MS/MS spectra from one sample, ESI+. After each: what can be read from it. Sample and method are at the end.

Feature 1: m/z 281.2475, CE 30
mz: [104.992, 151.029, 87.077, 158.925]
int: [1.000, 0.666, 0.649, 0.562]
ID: Tentative composition C18H33O2+. This ion alone may not settle the call. Some main peaks are unassigned, so the spectrum may be mixed. The spectrum may be mixed. Retention 230 s.

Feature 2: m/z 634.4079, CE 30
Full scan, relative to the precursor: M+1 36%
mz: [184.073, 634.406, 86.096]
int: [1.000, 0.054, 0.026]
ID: A weak lead: PC 24:2;O, C32H60NO9P, [M+H]+. (p = 0.85). Retention 232 s.
Fragment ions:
  m/z 184.073 C5H15NO4P+
  m/z 634.406 precursor

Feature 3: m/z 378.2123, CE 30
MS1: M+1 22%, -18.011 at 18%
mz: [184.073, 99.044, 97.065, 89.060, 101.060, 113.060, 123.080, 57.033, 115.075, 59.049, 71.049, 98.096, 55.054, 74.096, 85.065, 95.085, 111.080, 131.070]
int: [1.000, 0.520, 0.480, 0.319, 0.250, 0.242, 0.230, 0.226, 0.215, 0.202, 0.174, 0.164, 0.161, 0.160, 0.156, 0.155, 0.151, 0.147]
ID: Fragments with one fitting formula: 131.070 C6H11O3+, 123.080 C8H11O+, 115.075 C6H11O2+, 113.060 C6H9O2+, 111.080 C7H11O+, 101.060 C5H9O2+, 99.044 C5H7O2+, 98.096 C6H12N+, 97.065 C6H9O+, 95.085 C7H11+, 89.060 C4H9O2+, 85.065 C5H9O+, 74.096 C4H12N+, 71.049 C4H7O+, 59.049 C3H7O+, 57.033 C3H5O+, 55.054 C4H7+. No confident formula. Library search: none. Retention 229 s.

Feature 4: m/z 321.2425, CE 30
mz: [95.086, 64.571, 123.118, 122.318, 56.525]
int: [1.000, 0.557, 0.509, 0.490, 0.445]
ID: Ion C20H33O3+, likely [M+H]+ of C20H32O3; structure open. This scan alone may not settle the call. (p = 0.77) The spectrum may be mixed. Retention 230 s.
Fragment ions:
  m/z 95.086 C7H11+
  m/z 123.118 C9H15+ (C11H18O3 lost)

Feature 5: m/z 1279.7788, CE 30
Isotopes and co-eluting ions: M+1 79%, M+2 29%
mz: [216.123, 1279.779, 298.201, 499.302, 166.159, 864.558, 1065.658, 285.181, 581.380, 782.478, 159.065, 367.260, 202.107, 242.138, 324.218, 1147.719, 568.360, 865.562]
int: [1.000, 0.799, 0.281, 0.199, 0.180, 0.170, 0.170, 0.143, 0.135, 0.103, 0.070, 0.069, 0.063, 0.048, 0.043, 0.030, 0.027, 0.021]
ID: Fragments with one fitting formula: 166.159 C11H20N+, 159.065 C7H11O4+. No confident formula. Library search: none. Retention 229 s.

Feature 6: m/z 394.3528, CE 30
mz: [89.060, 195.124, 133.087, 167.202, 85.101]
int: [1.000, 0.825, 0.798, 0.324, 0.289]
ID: Ion C21H48NO5+, likely [M+NH4]+ of C21H44O5; structure open. (p = 0.72) The spectrum may be mixed. Retention 231 s.
Possible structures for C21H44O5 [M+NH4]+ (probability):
  2-[2-[2-(2-tridecoxyethoxy)ethoxy]ethoxy]ethanol, CCCCCCCCCCCCCOCCOCCOCCOCCO: 0.28
  other: 0.72
Fragment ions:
  m/z 85.101 C6H13+

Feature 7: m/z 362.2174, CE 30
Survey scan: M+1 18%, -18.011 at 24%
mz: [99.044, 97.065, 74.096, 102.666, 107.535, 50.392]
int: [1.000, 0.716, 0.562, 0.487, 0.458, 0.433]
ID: Composition C17H32NO7+; not identified further. (p = 0.92). Retention 232 s.
Fragment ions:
  m/z 97.065 C6H9O+
  m/z 99.044 C5H7O2+

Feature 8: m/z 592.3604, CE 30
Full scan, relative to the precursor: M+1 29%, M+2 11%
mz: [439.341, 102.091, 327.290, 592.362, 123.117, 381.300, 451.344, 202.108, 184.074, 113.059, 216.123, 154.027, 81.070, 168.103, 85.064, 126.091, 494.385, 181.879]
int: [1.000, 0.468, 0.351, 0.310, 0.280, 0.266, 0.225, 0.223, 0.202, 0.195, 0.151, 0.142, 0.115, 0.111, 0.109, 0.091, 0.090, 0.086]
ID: Fragments with one fitting formula: 126.091 C7H12NO+, 102.091 C5H12NO+, 85.064 C5H9O+, 81.070 C6H9+. No confident formula. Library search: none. Retention 230 s.

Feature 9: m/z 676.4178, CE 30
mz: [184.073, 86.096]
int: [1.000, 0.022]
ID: Likely the lipid PC 26:3;O2 (C34H62NO10P, [M+H]+). (p = 0.87) The spectrum may be mixed. Retention 231 s.
Fragment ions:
  m/z 184.073 C5H15NO4P+

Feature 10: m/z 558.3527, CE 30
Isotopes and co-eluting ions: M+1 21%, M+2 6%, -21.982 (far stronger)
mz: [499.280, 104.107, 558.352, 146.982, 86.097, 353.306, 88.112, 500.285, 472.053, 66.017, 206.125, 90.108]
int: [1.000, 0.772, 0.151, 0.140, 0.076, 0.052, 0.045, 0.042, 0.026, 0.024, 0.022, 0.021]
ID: A weak lead: LPC 19:1, C27H54NO7P, [M+Na]+. (p = 0.94). Retention 229 s.
Fragment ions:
  m/z 86.097 C5H12N+
  m/z 88.112 C5H14N+
  m/z 104.107 C5H14NO+
  m/z 146.982 C2H5NaO4P+
  m/z 499.280 C24H45NaO7P+ (C3H9N lost)
  m/z 558.352 precursor

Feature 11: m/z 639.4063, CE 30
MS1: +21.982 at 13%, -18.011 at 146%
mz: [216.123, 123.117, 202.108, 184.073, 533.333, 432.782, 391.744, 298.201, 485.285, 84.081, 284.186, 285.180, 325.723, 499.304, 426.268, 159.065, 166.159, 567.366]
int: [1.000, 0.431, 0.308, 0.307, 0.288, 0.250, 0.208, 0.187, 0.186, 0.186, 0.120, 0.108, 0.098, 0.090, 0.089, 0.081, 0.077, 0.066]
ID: Fragments with one fitting formula: 166.159 C11H20N+, 123.117 C9H15+, 84.081 C5H10N+. No confident formula. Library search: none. Retention 230 s.

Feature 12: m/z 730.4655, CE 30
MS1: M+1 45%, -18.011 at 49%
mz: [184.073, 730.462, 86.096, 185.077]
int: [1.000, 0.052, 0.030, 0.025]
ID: Ion C38H69NO10P+, likely [M+H]+ of C38H68NO10P; structure open. Class: Glycerophospholipids. (p = 0.84). Retention 232 s.
Fragment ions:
  m/z 184.073 C5H15NO4P+
  m/z 730.462 precursor

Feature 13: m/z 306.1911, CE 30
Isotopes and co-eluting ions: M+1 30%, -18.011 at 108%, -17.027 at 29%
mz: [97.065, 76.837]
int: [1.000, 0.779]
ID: Composition C14H28NO6+; not identified further. This scan alone may not settle the call. (p = 0.92). Retention 230 s.
Fragment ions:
  m/z 97.065 C6H9O+

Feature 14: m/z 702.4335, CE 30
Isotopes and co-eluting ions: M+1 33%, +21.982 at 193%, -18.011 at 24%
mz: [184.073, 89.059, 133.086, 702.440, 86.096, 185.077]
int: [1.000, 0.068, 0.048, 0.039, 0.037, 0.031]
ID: A weak lead: PS 30:3, C36H64NO10P, [M+H]+. (p = 0.54). Retention 228 s.
Fragment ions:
  m/z 184.073 C5H15NO4P+
  m/z 702.440 precursor

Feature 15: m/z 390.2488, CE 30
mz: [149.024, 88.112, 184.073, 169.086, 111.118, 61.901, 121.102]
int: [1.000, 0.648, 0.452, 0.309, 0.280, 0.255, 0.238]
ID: Fragments with one fitting formula: 169.086 C9H13O3+, 88.112 C5H14N+. No confident formula. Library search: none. The spectrum may be mixed. Retention 233 s.

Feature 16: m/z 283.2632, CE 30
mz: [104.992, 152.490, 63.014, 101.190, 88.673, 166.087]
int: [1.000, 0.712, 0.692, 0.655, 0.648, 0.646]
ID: Composition C18H35O2+; not identified further. This scan alone may not settle the call. Some main peaks are unassigned, so the spectrum may be mixed. The spectrum may be mixed. Retention 231 s.

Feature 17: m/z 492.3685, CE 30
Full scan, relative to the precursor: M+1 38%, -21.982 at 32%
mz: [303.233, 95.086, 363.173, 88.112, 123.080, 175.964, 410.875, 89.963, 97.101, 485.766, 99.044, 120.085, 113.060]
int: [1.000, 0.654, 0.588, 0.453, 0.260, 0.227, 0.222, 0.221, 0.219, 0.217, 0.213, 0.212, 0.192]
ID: Tentative composition C29H50NO5+. This scan alone may not settle the call. Retention 230 s.

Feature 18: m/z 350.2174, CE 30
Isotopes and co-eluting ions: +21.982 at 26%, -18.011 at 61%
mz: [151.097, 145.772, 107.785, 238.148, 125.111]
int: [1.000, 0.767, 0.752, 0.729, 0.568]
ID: Tentative composition C16H32NO7+. This scan alone may not settle the call. Some main peaks are unassigned, so the spectrum may be mixed. Retention 229 s.

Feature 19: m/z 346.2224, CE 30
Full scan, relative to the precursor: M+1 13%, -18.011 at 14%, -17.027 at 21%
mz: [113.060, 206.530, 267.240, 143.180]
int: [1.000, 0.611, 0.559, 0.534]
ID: Tentative composition C17H32NO6+. This scan alone may not settle the call. Retention 230 s.

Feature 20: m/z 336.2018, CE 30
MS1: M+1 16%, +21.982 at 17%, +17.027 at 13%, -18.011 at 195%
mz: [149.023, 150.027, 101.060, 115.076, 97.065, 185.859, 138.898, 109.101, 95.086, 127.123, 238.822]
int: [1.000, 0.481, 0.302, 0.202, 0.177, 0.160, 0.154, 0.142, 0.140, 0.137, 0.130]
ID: Tentative composition C15H30NO7+. This scan alone may not settle the call. (p = 0.69). Retention 229 s.
Fragment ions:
  m/z 95.086 C7H11+
  m/z 97.065 C6H9O+
  m/z 101.060 C5H9O2+
  m/z 109.101 C8H13+
  m/z 115.076 C6H11O2+
  m/z 149.023 C8H5O3+ (C7H25NO4 lost)

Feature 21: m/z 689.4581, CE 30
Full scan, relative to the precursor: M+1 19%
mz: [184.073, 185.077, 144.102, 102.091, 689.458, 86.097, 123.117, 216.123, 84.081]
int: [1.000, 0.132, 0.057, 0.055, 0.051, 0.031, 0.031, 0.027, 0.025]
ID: Tentative composition C36H67NO9P+. What was isolated is the M+1 isotope of that ion. (p = 0.78). Retention 230 s.

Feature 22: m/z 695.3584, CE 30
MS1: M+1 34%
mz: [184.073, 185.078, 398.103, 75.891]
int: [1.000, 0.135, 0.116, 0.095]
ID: Tentative composition C35H57N2O8P2+. This ion alone may not settle the call. (p = 0.67). Retention 228 s.
Fragment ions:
  m/z 184.073 C5H15NO4P+
  m/z 398.103 C18H24O6P2+•

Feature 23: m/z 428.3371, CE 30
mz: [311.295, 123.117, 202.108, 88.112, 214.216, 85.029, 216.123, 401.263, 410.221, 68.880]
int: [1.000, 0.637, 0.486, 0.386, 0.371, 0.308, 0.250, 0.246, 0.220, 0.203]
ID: Tentative composition C24H46NO5+. This scan alone may not settle the call. (p = 0.83) The spectrum may be mixed. Retention 229 s.
Fragment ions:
  m/z 85.029 C4H5O2+
  m/z 88.112 C5H14N+
  m/z 123.117 C9H15+
  m/z 202.108 C9H16NO4+
  m/z 214.216 C13H28NO+
  m/z 216.123 C10H18NO4+
  m/z 311.295 C20H39O2+ (C4H7NO3 lost)

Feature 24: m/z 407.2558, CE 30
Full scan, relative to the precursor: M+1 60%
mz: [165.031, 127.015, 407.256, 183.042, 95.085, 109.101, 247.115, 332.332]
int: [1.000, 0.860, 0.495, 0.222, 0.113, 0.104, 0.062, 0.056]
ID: Fragments with one fitting formula: 109.101 C8H13+, 95.085 C7H11+. Candidate ion formulas, none certain: C25H36NaO3+, score 0.13. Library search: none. Retention 232 s.

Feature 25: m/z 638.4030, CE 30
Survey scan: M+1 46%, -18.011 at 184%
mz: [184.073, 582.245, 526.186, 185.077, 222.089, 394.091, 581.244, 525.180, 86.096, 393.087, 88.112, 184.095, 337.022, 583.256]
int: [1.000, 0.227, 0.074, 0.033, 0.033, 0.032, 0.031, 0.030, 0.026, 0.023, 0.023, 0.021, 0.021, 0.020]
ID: Tentative composition C31H61NO10P+. This ion alone may not settle the call. (p = 0.90). Retention 229 s.
Fragment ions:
  m/z 184.073 C5H15NO4P+

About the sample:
Species: Caenorhabditis elegans
MS platform: Thermo Orbitrap ID-X Tribrid
Material: whole worms (day 1 adults)
Method: positive mode lipidomics, C18
Genotype: osm-8(dr170) mutant
Time: day 1 adult
Medium: NGM plates with OP50, 51 mM NaCl
Sample metadata: sample source: C.Elegans tissue
Study: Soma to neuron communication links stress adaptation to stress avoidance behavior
